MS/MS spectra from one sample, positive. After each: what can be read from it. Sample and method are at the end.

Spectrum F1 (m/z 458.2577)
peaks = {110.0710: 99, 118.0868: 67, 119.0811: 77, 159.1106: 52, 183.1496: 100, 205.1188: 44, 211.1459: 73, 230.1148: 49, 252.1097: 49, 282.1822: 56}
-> Small ions: 118.0868 C5H12NO2+. Formula: undetermined. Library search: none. It comes off at 3.5 min.

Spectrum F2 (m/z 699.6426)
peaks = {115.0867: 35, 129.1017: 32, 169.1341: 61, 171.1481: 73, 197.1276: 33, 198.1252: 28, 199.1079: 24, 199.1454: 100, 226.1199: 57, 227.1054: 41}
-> Small ions: 115.0867 C5H11N2O+. Formula: undetermined. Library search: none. It comes off at 3.6 min.

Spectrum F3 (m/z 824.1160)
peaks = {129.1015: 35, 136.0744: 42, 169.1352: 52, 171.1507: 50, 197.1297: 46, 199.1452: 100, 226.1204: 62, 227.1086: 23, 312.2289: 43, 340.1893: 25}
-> Formula: undetermined. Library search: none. It comes off at 3.6 min.

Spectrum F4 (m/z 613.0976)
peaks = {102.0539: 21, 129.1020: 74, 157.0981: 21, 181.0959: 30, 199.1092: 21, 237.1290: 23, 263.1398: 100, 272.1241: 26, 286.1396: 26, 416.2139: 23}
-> Small ions: 102.0539 C4H8NO2+. Formula: undetermined. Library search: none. It comes off at 3.6 min.

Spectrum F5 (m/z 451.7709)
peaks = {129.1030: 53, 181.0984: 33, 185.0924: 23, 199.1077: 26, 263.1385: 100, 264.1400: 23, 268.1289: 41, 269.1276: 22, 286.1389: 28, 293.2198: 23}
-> Formula: undetermined. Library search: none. It comes off at 3.6 min.

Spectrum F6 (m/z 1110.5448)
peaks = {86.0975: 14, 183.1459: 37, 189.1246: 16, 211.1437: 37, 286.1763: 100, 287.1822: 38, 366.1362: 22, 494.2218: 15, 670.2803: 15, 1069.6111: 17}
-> Small ions: 86.0975 C5H12N+. Formula: undetermined. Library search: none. It comes off at 3.6 min.

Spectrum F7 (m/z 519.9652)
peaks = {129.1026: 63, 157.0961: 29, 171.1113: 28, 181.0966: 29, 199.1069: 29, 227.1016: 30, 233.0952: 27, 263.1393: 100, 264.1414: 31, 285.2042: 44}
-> Formula: undetermined. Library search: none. It comes off at 3.7 min.

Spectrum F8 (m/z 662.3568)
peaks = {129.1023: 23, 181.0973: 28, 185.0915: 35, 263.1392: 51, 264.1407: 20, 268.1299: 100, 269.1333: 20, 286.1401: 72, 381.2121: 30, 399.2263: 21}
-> Formula: undetermined. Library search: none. It comes off at 3.7 min.

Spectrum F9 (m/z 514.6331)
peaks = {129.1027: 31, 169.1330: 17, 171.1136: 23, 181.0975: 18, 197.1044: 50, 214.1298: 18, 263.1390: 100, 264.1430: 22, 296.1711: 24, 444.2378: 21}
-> Formula: undetermined. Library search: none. It comes off at 3.8 min.

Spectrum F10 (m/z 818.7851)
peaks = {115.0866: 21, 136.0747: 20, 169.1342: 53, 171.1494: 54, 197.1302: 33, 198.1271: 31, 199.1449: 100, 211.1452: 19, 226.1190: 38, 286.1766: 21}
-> Small ions: 115.0866 C5H11N2O+. Formula: undetermined. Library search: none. It comes off at 3.9 min.

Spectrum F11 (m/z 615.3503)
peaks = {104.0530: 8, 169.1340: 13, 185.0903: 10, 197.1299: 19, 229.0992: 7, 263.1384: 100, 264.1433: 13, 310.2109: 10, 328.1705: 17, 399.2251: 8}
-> Formula candidates: C30H51N2O11+ 0.32. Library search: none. It comes off at 4.0 min.

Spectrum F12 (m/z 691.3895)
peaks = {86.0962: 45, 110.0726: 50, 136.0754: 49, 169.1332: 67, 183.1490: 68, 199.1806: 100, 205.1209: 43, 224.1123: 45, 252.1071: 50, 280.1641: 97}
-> Small ions: 86.0962 C5H12N+. Formula: undetermined. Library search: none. It comes off at 4.0 min.

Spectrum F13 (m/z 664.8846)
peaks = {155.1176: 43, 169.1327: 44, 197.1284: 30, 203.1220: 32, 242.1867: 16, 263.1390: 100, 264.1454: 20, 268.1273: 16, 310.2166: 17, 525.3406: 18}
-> Formula: undetermined. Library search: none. It comes off at 4.1 min.

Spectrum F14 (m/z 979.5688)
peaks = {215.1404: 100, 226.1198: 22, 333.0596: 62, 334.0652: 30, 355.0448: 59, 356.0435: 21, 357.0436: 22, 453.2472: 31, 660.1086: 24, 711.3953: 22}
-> Formula: undetermined. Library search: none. It comes off at 4.1 min.

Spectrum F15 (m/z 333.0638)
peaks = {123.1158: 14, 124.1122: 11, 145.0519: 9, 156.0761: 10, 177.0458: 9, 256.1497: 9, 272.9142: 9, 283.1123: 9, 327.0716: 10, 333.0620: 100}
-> Ion formula C12H14N4NaO4S+; adduct and structure open. This ion alone may not settle the call. Confidence 0.98. It comes off at 4.1 min.

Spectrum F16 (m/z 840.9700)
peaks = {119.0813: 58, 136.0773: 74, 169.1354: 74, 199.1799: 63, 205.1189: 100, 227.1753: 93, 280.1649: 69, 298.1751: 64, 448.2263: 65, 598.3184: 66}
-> Small ions: 169.1354 C9H17N2O+. Formula: undetermined. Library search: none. It comes off at 4.2 min.

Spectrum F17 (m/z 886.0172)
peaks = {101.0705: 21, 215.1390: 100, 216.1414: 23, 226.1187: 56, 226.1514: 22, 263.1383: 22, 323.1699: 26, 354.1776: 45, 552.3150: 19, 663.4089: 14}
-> Small ions: 101.0705 C4H9N2O+. Formula: undetermined. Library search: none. It comes off at 4.2 min.

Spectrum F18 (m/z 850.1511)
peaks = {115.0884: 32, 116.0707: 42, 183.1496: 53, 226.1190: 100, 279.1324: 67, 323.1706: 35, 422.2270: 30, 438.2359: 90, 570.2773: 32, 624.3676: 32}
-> Small ions: 116.0707 C5H10NO2+, 115.0884 C5H11N2O+. Formula: undetermined. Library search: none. It comes off at 4.2 min.

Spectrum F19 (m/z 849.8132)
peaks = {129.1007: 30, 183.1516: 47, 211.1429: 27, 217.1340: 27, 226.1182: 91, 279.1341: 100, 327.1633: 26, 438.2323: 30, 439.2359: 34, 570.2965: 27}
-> Formula: undetermined. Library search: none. It comes off at 4.3 min.

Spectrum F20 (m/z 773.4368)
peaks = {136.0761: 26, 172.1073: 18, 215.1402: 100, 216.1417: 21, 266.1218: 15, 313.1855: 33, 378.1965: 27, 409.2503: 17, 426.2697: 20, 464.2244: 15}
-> Formula: undetermined. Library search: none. It comes off at 4.4 min.

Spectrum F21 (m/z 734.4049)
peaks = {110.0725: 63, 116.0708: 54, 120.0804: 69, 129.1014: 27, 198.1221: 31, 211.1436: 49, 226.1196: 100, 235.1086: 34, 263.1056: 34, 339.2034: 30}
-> Small ions: 116.0708 C5H10NO2+. Formula: undetermined. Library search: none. It comes off at 4.4 min.

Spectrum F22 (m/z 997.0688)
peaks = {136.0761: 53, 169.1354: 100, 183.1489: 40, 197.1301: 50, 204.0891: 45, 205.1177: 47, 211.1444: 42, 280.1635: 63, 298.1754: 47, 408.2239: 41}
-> Small ions: 169.1354 C9H17N2O+. Formula: undetermined. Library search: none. It comes off at 4.5 min.

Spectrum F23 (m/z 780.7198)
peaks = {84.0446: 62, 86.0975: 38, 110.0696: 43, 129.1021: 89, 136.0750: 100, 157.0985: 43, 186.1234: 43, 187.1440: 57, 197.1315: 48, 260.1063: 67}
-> Small ions: 86.0975 C5H12N+. Formula: undetermined. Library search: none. It comes off at 4.5 min.

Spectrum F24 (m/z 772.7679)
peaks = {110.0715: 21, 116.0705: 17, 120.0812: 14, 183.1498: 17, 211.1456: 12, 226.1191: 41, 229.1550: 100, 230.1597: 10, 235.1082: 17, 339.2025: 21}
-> Small ions: 116.0705 C5H10NO2+. Formula: undetermined. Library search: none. It comes off at 4.6 min.

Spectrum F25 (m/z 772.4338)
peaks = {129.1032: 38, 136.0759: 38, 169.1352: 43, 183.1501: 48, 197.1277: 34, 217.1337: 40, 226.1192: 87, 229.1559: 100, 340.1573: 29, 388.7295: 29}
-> Formula: undetermined. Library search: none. It comes off at 4.7 min.

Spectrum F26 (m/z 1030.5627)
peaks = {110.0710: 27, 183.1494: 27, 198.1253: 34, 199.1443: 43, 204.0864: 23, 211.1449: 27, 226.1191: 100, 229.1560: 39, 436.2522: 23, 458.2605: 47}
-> Formula: undetermined. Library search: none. It comes off at 4.8 min.

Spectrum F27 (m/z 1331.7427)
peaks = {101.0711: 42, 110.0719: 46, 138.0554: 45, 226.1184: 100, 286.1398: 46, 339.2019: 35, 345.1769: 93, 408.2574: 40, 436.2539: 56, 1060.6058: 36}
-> Small ions: 101.0711 C4H9N2O+. Formula: undetermined. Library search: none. It comes off at 5.0 min.

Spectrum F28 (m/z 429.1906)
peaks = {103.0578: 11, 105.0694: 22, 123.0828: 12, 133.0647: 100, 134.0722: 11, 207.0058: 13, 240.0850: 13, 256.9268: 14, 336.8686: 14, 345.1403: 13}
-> Ion formula probably C22H30NaO7+. This ion alone may not settle the call. Confidence 0.57. It comes off at 5.1 min.
Peak assignments: 133.0647 = C9H9O+

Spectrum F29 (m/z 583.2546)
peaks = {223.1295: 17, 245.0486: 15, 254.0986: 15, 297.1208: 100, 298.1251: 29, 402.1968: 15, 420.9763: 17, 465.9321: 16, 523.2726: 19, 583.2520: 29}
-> Ion formula probably C33H35N4O6+. Confidence 0.66. It comes off at 5.2 min.
Peak assignments: 223.1295 = C8H19N2O5+; 254.0986 = C19H12N+; 297.1208 = C12H17N4O5+; 402.1968 = C28H24N3+; 583.2520 = C33H35N4O6+ precursor

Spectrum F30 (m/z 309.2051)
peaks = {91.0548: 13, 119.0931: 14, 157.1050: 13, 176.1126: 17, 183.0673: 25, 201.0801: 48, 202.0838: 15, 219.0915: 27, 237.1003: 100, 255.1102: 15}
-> Small ions: 91.0548 C7H7+. Formula: undetermined. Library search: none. It comes off at 5.4 min.

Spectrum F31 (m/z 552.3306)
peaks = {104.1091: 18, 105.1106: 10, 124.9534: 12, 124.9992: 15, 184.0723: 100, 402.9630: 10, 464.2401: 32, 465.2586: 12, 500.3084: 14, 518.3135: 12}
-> Ion formula probably C26H51NO9P+. Confidence 0.56. It comes off at 5.5 min.
Peak assignments: 124.9992 = C2H6O4P+; 184.0723 = C5H15NO4P+; 464.2401 = C21H39NO8P+ (C5H12O lost); 465.2586 = C22H42O8P+ (C4H9NO lost)

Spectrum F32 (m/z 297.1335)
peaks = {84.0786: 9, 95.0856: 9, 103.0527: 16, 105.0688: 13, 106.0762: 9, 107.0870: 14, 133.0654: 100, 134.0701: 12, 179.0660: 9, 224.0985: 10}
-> Ion formula probably C15H21O6+. Confidence 0.53. It comes off at 5.7 min.
Peak assignments: 95.0856 = C7H11+; 105.0688 = C8H9+; 107.0870 = C8H11+; 133.0654 = C9H9O+

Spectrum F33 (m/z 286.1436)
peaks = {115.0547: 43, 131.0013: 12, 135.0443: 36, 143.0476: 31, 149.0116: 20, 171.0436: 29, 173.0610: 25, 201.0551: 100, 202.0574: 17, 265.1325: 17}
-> Likely Piperine, O=C(C=CC=Cc1ccc2c(c1)OCO2)N1CCCCC1 (C17H19NO3, [M+H]+). Likely class: Benzodioxoles. Confidence 0.88. It comes off at 5.8 min.
Chance of each structure for C17H19NO3 [M+H]+: Piperine, O=C(C=CC=Cc1ccc2c(c1)OCO2)N1CCCCC1 (0.88); other (0.12)
Peak assignments: 115.0547 = C9H7+; 135.0443 = C8H7O2+; 171.0436 = C11H7O2+; 173.0610 = C11H9O2+; 201.0551 = C12H9O3+ (C5H11N lost)

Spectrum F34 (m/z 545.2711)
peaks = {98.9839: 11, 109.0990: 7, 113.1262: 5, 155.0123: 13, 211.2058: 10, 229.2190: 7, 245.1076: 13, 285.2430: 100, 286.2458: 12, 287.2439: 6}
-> Tentatively the lipid LPI 14:0 (C23H45O12P, [M+H]+). Confidence 0.56. It comes off at 5.8 min.
Peak assignments: 98.9839 = H4O4P+; 211.2058 = C14H27O+; 229.2190 = C14H29O2+; 285.2430 = C17H33O3+

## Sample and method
Species: Homo sapiens
Instrument: maXis
This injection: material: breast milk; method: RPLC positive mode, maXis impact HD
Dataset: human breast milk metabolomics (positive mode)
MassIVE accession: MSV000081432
